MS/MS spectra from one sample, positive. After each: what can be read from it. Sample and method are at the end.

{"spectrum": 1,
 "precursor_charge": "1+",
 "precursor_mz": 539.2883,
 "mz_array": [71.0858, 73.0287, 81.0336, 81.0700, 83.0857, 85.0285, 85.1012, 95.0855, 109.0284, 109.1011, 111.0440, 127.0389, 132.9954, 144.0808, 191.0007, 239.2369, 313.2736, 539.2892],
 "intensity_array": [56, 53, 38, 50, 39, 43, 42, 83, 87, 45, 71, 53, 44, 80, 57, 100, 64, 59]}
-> Tentative composition C25H47O10S+. (p = 0.51). It comes off at 414 s.
Annotated peaks: m/z 71.0858 C5H11+; m/z 73.0287 C3H5O2+; m/z 81.0336 C5H5O+; m/z 81.0700 C6H9+; m/z 83.0857 C6H11+; m/z 85.0285 C4H5O2+; m/z 85.1012 C6H13+; m/z 95.0855 C7H11+; m/z 109.0284 C6H5O2+; m/z 109.1011 C8H13+; m/z 111.0440 C6H7O2+; m/z 127.0389 C6H7O3+; m/z 132.9954 C4H5O3S+; m/z 191.0007 C6H7O5S+; m/z 239.2369 C16H31O+; m/z 313.2736 C19H37O3+; m/z 539.2892 C25H47O10S+ (precursor)

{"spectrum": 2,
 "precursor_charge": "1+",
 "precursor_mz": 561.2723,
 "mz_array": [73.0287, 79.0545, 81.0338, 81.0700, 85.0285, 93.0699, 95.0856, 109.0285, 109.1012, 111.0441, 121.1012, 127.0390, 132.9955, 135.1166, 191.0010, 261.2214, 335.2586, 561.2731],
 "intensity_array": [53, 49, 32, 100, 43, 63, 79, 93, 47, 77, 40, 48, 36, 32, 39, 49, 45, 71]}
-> Tentative composition C27H45O10S+. (p = 0.76). It comes off at 357 s.
Annotated peaks: m/z 73.0287 C3H5O2+; m/z 79.0545 C6H7+; m/z 81.0338 C5H5O+; m/z 81.0700 C6H9+; m/z 85.0285 C4H5O2+; m/z 93.0699 C7H9+; m/z 95.0856 C7H11+; m/z 109.0285 C6H5O2+; m/z 109.1012 C8H13+; m/z 111.0441 C6H7O2+; m/z 127.0390 C6H7O3+; m/z 132.9955 C4H5O3S+; m/z 191.0010 C6H7O5S+; m/z 261.2214 C18H29O+; m/z 335.2586 C21H35O3+; m/z 561.2731 C27H45O10S+ (precursor)

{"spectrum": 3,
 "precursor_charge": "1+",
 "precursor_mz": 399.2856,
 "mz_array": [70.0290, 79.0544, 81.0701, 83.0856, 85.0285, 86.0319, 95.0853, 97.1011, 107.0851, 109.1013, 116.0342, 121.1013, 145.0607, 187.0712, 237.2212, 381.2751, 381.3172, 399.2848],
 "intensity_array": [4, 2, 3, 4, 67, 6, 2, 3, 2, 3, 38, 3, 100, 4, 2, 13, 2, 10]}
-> The ion is C21H39N2O5+. Class: Carboxylic acids and derivatives. This scan alone may not settle the call. (p = 0.90). It comes off at 391 s.
Annotated peaks: m/z 70.0290 C3H4NO+; m/z 85.0285 C4H5O2+; m/z 116.0342 C4H6NO3+; m/z 145.0607 C5H9N2O3+; m/z 381.2751 C21H37N2O4+ (H2O lost); m/z 399.2848 C21H39N2O5+ (precursor)

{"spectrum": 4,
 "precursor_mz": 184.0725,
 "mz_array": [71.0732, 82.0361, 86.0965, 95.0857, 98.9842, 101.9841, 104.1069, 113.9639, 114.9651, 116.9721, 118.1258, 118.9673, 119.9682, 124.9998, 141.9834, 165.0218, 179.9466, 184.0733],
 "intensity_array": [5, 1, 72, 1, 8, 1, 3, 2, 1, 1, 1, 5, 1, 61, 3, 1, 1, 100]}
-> The ion is C5H15NO4P+. (p = 1.00). It comes off at 406 s.
Candidates for C5H14NO4P [M]+, with the chance of each: 0.48 Phosphocholine, C[N+](C)(C)CCOP(=O)([O-])O; 0.52 something else
Annotated peaks: m/z 86.0965 C5H12N+ (H3PO4 lost); m/z 98.9842 H4O4P+ (C5H11N lost); m/z 104.1069 C5H14NO+ (HPO3 lost); m/z 124.9998 C2H6O4P+ (C3H9N lost); m/z 184.0733 C5H15NO4P+ (precursor)

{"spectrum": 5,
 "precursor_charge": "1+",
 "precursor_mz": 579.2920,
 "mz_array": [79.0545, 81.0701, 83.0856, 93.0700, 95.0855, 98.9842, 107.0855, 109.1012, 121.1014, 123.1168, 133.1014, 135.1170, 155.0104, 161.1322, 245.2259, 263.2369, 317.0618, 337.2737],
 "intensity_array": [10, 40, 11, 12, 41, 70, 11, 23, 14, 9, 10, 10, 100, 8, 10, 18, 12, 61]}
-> Tentative composition C27H48O11P+. Class: Glycerophospholipids. (p = 0.81). It comes off at 368 s.
Annotated peaks: m/z 79.0545 C6H7+; m/z 81.0701 C6H9+; m/z 83.0856 C6H11+; m/z 93.0700 C7H9+; m/z 95.0855 C7H11+; m/z 98.9842 H4O4P+; m/z 107.0855 C8H11+; m/z 109.1012 C8H13+; m/z 123.1168 C9H15+; m/z 133.1014 C10H13+; m/z 155.0104 C3H8O5P+; m/z 161.1322 C12H17+; m/z 245.2259 C18H29+; m/z 263.2369 C18H31O+; m/z 337.2737 C21H37O3+

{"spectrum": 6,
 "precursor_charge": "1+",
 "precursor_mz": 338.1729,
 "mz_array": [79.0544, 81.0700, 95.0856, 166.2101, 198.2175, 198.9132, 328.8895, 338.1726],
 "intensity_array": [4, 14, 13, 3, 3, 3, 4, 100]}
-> Likely piperettine, O=C(CCCCC=Cc1ccc2c(c1)OCO2)N1CCCCC1 (C19H25NO3, [M+Na]+). Class: Benzodioxoles. Another ion of the same compound would help confirm this. (p = 0.74). It comes off at 410 s.
Annotated peaks: m/z 79.0544 C6H7+; m/z 81.0700 C6H9+; m/z 95.0856 C7H11+; m/z 338.1726 C19H25NNaO3+ (precursor)

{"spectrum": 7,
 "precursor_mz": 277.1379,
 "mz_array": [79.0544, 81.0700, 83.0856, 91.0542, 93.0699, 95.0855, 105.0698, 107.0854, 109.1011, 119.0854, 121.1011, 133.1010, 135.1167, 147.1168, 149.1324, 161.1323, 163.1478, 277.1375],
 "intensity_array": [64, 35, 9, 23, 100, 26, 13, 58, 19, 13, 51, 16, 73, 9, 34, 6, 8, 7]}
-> Small ions: 163.1478 C12H19+, 161.1323 C12H17+, 149.1324 C11H17+, 147.1168 C11H15+, 133.1010 C10H13+, 119.0854 C9H11+, 109.1011 C8H13+, 107.0854 C8H11+, 105.0698 C8H9+, 95.0855 C7H11+, 93.0699 C7H9+, 91.0542 C7H7+, 83.0856 C6H11+, 81.0700 C6H9+, 79.0544 C6H7+. Possible markers: 91.0542 (benzyl or tropylium). Candidate ion formulas, none certain: C15H21N2OS+ 0.30. It comes off at 399 s.

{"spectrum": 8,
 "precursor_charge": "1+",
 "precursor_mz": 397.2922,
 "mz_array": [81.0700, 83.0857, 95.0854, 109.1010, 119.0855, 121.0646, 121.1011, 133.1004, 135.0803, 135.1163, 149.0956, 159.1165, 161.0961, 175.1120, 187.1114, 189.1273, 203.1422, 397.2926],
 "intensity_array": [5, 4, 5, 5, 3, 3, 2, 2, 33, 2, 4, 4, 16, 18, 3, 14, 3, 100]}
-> Small ions: 159.1165 C12H15+, 135.0803 C9H11O+, 121.0646 C8H9O+, 119.0855 C9H11+, 109.1010 C8H13+, 95.0854 C7H11+, 83.0857 C6H11+, 81.0700 C6H9+. It comes off at 412 s.

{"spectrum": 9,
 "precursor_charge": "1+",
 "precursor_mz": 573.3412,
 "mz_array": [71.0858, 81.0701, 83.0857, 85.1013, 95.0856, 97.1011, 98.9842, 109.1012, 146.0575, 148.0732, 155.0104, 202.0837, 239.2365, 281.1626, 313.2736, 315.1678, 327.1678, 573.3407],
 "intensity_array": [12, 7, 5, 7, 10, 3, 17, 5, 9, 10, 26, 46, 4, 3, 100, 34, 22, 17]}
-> Small ions: 109.1012 C8H13+, 95.0856 C7H11+, 85.1013 C6H13+, 81.0701 C6H9+, 71.0858 C5H11+. It comes off at 388 s.

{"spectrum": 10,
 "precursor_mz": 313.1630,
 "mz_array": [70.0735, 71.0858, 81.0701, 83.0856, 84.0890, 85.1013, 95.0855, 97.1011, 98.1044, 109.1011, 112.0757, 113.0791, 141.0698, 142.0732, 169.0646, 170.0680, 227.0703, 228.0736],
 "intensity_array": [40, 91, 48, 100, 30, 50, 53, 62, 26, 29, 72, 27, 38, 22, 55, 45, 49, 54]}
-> C19H22NO3+; most likely C19H21NO3 as [M+H]+. No structure assigned. The selected precursor is its M+1 isotope peak. (p = 0.71). It comes off at 405 s.

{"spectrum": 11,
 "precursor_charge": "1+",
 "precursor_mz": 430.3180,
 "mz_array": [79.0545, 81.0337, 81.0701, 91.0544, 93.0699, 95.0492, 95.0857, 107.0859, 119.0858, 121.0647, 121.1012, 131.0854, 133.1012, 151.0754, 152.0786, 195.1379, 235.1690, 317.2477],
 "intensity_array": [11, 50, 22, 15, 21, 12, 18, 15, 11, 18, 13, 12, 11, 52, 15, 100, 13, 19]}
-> C23H44NO6+; most likely C23H40O6 as [M+NH4]+. No structure assigned. (p = 0.77). It comes off at 376 s.
Annotated peaks: m/z 79.0545 C6H7+; m/z 81.0337 C5H5O+; m/z 81.0701 C6H9+; m/z 91.0544 C7H7+; m/z 93.0699 C7H9+; m/z 95.0492 C6H7O+; m/z 95.0857 C7H11+; m/z 107.0859 C8H11+; m/z 119.0858 C9H11+; m/z 121.0647 C8H9O+; m/z 131.0854 C10H11+; m/z 133.1012 C10H13+; m/z 151.0754 C9H11O2+; m/z 195.1379 C12H19O2+; m/z 235.1690 C15H23O2+; m/z 317.2477 C21H33O2+

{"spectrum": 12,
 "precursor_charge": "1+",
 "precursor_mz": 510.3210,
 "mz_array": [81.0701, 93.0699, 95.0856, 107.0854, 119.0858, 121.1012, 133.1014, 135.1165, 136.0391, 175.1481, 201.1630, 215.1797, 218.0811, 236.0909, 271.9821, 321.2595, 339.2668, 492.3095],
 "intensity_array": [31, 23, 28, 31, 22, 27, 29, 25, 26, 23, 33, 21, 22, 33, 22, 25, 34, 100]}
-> Tentative composition C31H44NO5+. (p = 0.70). It comes off at 402 s.
Candidates for C31H45NO6 [M+H-H2O]+, with the chance of each: 0.20 CC(CCC(=O)Nc1ccc(O)c(C(=O)O)c1)C1CCC2C3CCC4CC(O)CCC4(C)C3CC(O)C12C (in silico); 0.80 something else
Annotated peaks: m/z 81.0701 C6H9+; m/z 93.0699 C7H9+; m/z 95.0856 C7H11+; m/z 107.0854 C8H11+; m/z 119.0858 C9H11+; m/z 133.1014 C10H13+; m/z 136.0391 C7H6NO2+; m/z 175.1481 C13H19+; m/z 201.1630 C15H21+; m/z 215.1797 C16H23+; m/z 218.0811 C12H12NO3+; m/z 236.0909 C12H14NO4+; m/z 492.3095 C31H42NO4+ (H2O lost)

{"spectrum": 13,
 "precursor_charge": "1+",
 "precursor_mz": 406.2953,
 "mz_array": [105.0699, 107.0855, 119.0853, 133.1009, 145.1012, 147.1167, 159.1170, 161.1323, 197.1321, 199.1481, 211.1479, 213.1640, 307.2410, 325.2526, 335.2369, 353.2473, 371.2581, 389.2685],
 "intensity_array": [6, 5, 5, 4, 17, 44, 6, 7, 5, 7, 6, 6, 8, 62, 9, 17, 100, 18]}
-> [M+NH4]+ of C24H36O4; a weak lead is 3,12-Diketocholanic acid, CC(CCC(=O)O)C1CCC2C3CCC4CC(=O)CCC4(C)C3CC(=O)C12C or something close to it. Class: Steroids and steroid derivatives. (p = 0.52). It comes off at 363 s.
Candidates for C24H36O4 [M+NH4]+, with the chance of each: 0.27 3,12-Diketocholanic acid, CC(CCC(=O)O)C1CCC2C3CCC4CC(=O)CCC4(C)C3CC(=O)C12C; 0.07 3,7-Diketocholanic acid, CC(CCC(=O)O)C1CCC2C3C(=O)CC4CC(=O)CCC4(C)C3CCC12C; 0.66 something else
Annotated peaks: m/z 105.0699 C8H9+; m/z 107.0855 C8H11+; m/z 119.0853 C9H11+; m/z 133.1009 C10H13+; m/z 145.1012 C11H13+; m/z 147.1167 C11H15+; m/z 159.1170 C12H15+; m/z 161.1323 C12H17+; m/z 197.1321 C15H17+; m/z 199.1481 C15H19+; m/z 211.1479 C16H19+; m/z 213.1640 C16H21+; m/z 307.2410 C23H31+ (CH9NO4 lost); m/z 325.2526 C23H33O+ (CH7NO3 lost); m/z 335.2369 C24H31O+ (H9NO3 lost); m/z 353.2473 C24H33O2+ (2 H2O + NH3 lost); m/z 371.2581 C24H35O3+ (H2O + NH3 lost); m/z 389.2685 C24H37O4+ (NH3 lost)

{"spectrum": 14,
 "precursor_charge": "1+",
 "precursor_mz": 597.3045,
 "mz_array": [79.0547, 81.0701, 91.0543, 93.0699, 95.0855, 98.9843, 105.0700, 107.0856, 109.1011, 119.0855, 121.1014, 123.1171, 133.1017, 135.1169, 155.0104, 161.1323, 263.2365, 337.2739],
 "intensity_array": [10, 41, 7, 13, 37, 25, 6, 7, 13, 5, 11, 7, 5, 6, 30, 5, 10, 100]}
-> Probably LPI 18:2, C27H49O12P, as [M+H]+. (p = 0.85). It comes off at 369 s.
Annotated peaks: m/z 79.0547 C6H7+; m/z 81.0701 C6H9+; m/z 91.0543 C7H7+; m/z 93.0699 C7H9+; m/z 95.0855 C7H11+; m/z 98.9843 H4O4P+; m/z 105.0700 C8H9+; m/z 107.0856 C8H11+; m/z 109.1011 C8H13+; m/z 119.0855 C9H11+; m/z 123.1171 C9H15+; m/z 133.1017 C10H13+; m/z 155.0104 C3H8O5P+; m/z 161.1323 C12H17+; m/z 263.2365 C18H31O+; m/z 337.2739 C21H37O3+

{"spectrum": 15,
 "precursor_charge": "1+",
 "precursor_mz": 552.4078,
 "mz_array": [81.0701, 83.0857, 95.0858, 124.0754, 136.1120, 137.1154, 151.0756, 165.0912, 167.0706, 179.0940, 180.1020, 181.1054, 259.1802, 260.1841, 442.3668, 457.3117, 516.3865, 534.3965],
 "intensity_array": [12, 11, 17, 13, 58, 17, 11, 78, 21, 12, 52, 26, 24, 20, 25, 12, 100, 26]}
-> Neutral losses: H2O to 534.3965, 2 H2O to 516.3865. Small ions: 167.0706 C9H11O3+, 165.0912 C10H13O2+, 151.0756 C9H11O2+, 136.1120 C9H14N+, 124.0754 C7H10NO+, 95.0858 C7H11+, 83.0857 C6H11+, 81.0701 C6H9+. It comes off at 374 s.

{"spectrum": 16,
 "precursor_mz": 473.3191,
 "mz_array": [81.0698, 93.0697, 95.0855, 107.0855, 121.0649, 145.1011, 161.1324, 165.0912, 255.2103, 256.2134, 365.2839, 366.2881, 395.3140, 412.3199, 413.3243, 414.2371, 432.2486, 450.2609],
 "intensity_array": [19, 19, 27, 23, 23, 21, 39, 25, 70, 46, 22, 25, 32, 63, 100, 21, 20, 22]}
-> Small ions: 165.0912 C10H13O2+, 161.1324 C12H17+, 145.1011 C11H13+, 121.0649 C8H9O+, 107.0855 C8H11+, 95.0855 C7H11+, 93.0697 C7H9+, 81.0698 C6H9+. It comes off at 384 s.

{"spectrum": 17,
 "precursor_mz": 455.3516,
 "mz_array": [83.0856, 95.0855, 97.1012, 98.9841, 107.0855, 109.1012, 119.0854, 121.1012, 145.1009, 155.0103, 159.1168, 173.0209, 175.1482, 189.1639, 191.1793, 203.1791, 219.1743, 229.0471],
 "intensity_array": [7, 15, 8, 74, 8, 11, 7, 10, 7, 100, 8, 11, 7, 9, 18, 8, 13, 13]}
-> The ion is C30H47O3+. Much of the strong signal is not assigned to this ion. It comes off at 412 s.

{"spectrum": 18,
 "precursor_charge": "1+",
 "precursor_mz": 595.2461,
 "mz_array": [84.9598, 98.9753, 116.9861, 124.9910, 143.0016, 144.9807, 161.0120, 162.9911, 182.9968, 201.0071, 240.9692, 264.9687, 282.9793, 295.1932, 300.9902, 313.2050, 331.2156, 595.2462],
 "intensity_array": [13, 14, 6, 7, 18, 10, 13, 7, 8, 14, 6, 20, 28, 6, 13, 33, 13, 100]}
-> Not annotated. It comes off at 415 s.

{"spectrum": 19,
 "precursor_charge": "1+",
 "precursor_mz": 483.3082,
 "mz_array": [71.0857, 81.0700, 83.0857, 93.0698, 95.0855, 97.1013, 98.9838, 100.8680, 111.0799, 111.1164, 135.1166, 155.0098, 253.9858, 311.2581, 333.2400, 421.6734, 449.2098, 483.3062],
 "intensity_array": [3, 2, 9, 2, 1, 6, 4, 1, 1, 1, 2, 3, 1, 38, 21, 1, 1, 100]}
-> Tentative composition C28H44NaO5+. Another ion of the same compound would help confirm this. (p = 0.61). It comes off at 404 s.
Annotated peaks: m/z 71.0857 C5H11+; m/z 81.0700 C6H9+; m/z 83.0857 C6H11+; m/z 93.0698 C7H9+; m/z 97.1013 C7H13+; m/z 311.2581 C19H35O3+; m/z 333.2400 C19H34NaO3+; m/z 483.3062 C28H44NaO5+ (precursor)

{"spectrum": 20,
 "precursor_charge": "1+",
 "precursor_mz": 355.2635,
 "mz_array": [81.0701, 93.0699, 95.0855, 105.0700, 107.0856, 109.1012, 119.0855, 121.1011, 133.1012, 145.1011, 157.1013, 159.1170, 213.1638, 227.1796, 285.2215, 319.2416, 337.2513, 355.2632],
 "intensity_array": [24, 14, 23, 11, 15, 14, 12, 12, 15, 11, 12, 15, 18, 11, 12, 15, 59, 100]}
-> The ion is C24H35O2+. Class: Steroids and steroid derivatives. Possibly formed in the source. (p = 1.00). It comes off at 394 s.
Annotated peaks: m/z 81.0701 C6H9+; m/z 93.0699 C7H9+; m/z 95.0855 C7H11+; m/z 105.0700 C8H9+; m/z 107.0856 C8H11+; m/z 109.1012 C8H13+; m/z 119.0855 C9H11+; m/z 133.1012 C10H13+; m/z 145.1011 C11H13+; m/z 157.1013 C12H13+; m/z 159.1170 C12H15+; m/z 213.1638 C16H21+; m/z 227.1796 C17H23+; m/z 285.2215 C20H29O+ (C4H6O lost); m/z 319.2416 C24H31+ (2 H2O lost); m/z 355.2632 C24H35O2+ (precursor)

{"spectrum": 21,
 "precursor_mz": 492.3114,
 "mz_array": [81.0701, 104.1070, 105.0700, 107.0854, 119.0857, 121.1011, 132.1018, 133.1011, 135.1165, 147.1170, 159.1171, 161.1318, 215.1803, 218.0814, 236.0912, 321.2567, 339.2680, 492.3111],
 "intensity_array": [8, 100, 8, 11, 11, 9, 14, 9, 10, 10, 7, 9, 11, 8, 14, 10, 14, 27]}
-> C31H42NO4+; most likely C31H45NO6 as [M+H-2H2O]+. No structure assigned. (p = 0.76). It comes off at 370 s.
Candidates for C31H45NO6 [M+H-2H2O]+, with the chance of each: 0.19 CC(CCC(=O)Nc1ccc(O)c(C(=O)O)c1)C1CCC2C3CCC4CC(O)CCC4(C)C3CC(O)C12C (in silico); 0.81 something else
Annotated peaks: m/z 81.0701 C6H9+; m/z 104.1070 C5H14NO+; m/z 105.0700 C8H9+; m/z 107.0854 C8H11+; m/z 119.0857 C9H11+; m/z 132.1018 C6H14NO2+; m/z 133.1011 C10H13+; m/z 147.1170 C11H15+; m/z 159.1171 C12H15+; m/z 161.1318 C12H17+; m/z 215.1803 C16H23+; m/z 218.0814 C12H12NO3+; m/z 236.0912 C12H14NO4+; m/z 321.2567 C24H33+; m/z 339.2680 C24H35O+; m/z 492.3111 C31H42NO4+ (precursor)

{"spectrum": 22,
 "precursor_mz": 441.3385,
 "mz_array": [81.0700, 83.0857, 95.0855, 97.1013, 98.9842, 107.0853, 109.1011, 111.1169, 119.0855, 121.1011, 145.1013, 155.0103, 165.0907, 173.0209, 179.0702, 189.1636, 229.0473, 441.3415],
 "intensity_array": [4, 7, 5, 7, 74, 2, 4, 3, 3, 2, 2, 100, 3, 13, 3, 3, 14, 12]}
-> Small ions: 97.1013 C7H13+, 95.0855 C7H11+, 83.0857 C6H11+. It comes off at 384 s.

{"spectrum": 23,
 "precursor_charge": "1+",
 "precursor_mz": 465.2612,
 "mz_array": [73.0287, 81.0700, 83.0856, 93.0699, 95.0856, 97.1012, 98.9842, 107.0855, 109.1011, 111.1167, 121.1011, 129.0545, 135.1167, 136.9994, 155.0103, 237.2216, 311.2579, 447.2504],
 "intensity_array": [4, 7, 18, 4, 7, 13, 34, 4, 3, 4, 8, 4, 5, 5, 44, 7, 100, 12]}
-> Tentative composition C22H42O8P+. Class: Glycerophospholipids. (p = 0.81). It comes off at 405 s.
Annotated peaks: m/z 73.0287 C3H5O2+; m/z 81.0700 C6H9+; m/z 83.0856 C6H11+; m/z 93.0699 C7H9+; m/z 95.0856 C7H11+; m/z 97.1012 C7H13+; m/z 98.9842 H4O4P+; m/z 136.9994 C3H6O4P+; m/z 155.0103 C3H8O5P+; m/z 237.2216 C16H29O+; m/z 311.2579 C19H35O3+; m/z 447.2504 C22H40O7P+ (H2O lost)

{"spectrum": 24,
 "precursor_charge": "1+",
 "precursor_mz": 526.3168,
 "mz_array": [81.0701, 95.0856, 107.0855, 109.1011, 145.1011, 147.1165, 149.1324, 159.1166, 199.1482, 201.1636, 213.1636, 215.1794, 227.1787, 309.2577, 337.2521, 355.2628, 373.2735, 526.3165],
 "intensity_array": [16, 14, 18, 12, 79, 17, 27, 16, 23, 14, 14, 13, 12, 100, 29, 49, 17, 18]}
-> Tentative composition C31H44NO6+. This scan alone may not settle the call. (p = 0.77). It comes off at 376 s.
Annotated peaks: m/z 81.0701 C6H9+; m/z 95.0856 C7H11+; m/z 107.0855 C8H11+; m/z 109.1011 C8H13+; m/z 145.1011 C11H13+; m/z 147.1165 C11H15+; m/z 149.1324 C11H17+; m/z 159.1166 C12H15+; m/z 199.1482 C15H19+; m/z 201.1636 C15H21+; m/z 213.1636 C16H21+; m/z 215.1794 C16H23+; m/z 227.1787 C17H23+; m/z 309.2577 C23H33+; m/z 337.2521 C24H33O+; m/z 355.2628 C24H35O2+; m/z 373.2735 C24H37O3+; m/z 526.3165 C31H44NO6+ (precursor)

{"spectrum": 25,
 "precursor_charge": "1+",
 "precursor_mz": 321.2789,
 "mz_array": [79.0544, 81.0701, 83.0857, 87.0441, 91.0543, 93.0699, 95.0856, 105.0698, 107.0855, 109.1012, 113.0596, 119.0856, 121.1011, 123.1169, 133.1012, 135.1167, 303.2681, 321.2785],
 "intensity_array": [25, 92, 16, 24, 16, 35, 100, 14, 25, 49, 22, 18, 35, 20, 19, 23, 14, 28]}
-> The ion is C21H37O2+. (p = 1.00). It comes off at 358 s.
Annotated peaks: m/z 79.0544 C6H7+; m/z 81.0701 C6H9+; m/z 83.0857 C6H11+; m/z 87.0441 C4H7O2+; m/z 91.0543 C7H7+; m/z 93.0699 C7H9+; m/z 95.0856 C7H11+; m/z 105.0698 C8H9+; m/z 107.0855 C8H11+; m/z 109.1012 C8H13+; m/z 113.0596 C6H9O2+; m/z 119.0856 C9H11+; m/z 123.1169 C9H15+; m/z 133.1012 C10H13+; m/z 303.2681 C21H35O+ (H2O lost); m/z 321.2785 C21H37O2+ (precursor)

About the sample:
The study covers: Homo sapiens, Solanum lycopersicum
Acquired on: Q Exactive
Preparation in this study: Extraction in 70/30 MeOH/water, Oasis HLB SPE, resuspended with amitriptyline internal standard. UHPLC Kinetex C18 or C18 polar column, water/acetonitrile with formic acid, Q Exactive positive mode, data-dependent MS2.
This injection: method: C18-polar chromatography, positive mode, Q Exactive; material: mixture of extracts; group: mixture percent fecal 1_fecal 2_tomato_serum: 20_20_40_20; extract: 70/30 methanol/water, SPE
Project: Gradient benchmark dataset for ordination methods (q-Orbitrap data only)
